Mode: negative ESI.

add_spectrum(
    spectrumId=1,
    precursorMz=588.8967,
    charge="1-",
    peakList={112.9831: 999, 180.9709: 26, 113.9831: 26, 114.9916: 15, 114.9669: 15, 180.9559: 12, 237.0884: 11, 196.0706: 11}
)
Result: Reads as inorganic or metal-containing ion. Confidence 0.80. Retention time: 54 s. CE 45.

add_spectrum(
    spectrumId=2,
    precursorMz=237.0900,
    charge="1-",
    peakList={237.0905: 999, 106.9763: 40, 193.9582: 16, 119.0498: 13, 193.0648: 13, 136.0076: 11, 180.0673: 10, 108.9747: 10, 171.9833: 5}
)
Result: Peaks explained: 193.0648 C6H13N2O3S-, 119.0498 C8H7O-. Ion formula probably C8H17N2O4S-. Retention time: 69 s. CE 16.5.

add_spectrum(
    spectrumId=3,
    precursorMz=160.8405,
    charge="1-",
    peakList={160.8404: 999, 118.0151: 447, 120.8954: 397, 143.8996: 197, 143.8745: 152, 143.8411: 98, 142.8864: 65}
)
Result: Reads as inorganic or metal-containing ion. A better scan would help confirm this. Confidence 0.73. Retention time: 222 s. CE 10.4.

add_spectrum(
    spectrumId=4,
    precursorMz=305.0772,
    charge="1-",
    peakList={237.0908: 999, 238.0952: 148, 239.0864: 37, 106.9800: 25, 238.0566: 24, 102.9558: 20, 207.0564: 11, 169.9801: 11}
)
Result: Ion C9H18N2NaO6S-, likely [M-H+HCOONa]- of C8H18N2O4S; structure open. Another ion of the same compound would help confirm this. Confidence 0.80. Retention time: 57 s. CE 22.

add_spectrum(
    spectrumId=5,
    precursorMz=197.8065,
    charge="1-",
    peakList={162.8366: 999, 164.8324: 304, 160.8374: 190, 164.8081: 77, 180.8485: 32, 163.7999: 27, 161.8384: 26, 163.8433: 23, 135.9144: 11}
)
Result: Reads as inorganic or metal-containing ion. Confidence 0.80. Retention time: 209 s. CE 13.

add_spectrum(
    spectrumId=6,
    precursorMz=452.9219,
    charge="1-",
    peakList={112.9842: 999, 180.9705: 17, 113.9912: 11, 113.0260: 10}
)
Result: Probably not a sample metabolite as such: salt cluster ion, C7H3O10F6Na4-. Confidence 0.93. Retention time: 54 s. CE 34.

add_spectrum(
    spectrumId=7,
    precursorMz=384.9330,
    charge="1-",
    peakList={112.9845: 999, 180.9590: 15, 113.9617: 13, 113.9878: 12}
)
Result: Probably not a sample metabolite as such: salt cluster ion, C6O6F9Na2-. A better scan would help confirm this. Confidence 0.92. Retention time: 54 s. CE 28.

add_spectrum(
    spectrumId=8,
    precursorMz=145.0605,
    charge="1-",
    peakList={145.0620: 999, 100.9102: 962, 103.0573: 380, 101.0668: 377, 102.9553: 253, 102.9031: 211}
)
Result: Ion formula probably C5H9N2O3-. Retention time: 78 s. CE 9.

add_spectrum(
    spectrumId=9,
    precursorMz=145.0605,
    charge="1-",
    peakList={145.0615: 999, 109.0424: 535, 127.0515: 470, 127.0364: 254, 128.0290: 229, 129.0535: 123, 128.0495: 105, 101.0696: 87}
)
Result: Ion formula C5H9N2O3-; adduct and structure open. A better scan would help confirm this. Retention time: 69 s. CE 9.

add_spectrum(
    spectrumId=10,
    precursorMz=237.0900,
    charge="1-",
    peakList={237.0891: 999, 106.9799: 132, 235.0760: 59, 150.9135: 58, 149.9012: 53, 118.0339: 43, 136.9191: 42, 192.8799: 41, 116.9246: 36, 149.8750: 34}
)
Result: Ion formula probably C8H17N2O4S-. A better scan would help confirm this. Retention time: 86 s. CE 16.5.

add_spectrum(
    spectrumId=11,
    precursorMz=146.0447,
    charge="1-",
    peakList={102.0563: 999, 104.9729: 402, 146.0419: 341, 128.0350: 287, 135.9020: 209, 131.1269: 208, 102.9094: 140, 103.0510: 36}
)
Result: Mass differences fit H2O to 128.0350. Ion formula C5H8NO4-; adduct and structure open. A better scan would help confirm this. Retention time: 114 s. CE 9.

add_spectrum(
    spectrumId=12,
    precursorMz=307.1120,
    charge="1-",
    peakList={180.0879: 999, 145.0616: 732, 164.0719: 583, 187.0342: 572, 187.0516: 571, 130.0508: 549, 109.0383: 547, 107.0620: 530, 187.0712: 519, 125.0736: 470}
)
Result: No annotation. Retention time: 77 s. CE 22.1.

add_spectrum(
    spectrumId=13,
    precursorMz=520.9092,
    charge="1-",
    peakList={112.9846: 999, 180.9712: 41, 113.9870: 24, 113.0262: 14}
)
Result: Probably not a sample metabolite as such: salt cluster ion, C8O8F12Na3-. Confidence 0.68. Retention time: 54 s. CE 39.

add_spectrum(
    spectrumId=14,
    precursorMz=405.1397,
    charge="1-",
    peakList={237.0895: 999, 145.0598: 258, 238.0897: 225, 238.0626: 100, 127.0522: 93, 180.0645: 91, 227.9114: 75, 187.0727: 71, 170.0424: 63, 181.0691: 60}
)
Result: No confident match or formula. Retention time: 71 s. CE 30.

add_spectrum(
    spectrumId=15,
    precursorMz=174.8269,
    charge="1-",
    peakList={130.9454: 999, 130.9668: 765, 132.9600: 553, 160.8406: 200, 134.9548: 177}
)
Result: Reads as inorganic or metal-containing ion. Confidence 0.80. Retention time: 19 s. CE 12.

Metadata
Source: Homo sapiens
Acquired on: Agilent 6550 QTOF
Material: follicular fluid
Method: HILIC negative mode
Run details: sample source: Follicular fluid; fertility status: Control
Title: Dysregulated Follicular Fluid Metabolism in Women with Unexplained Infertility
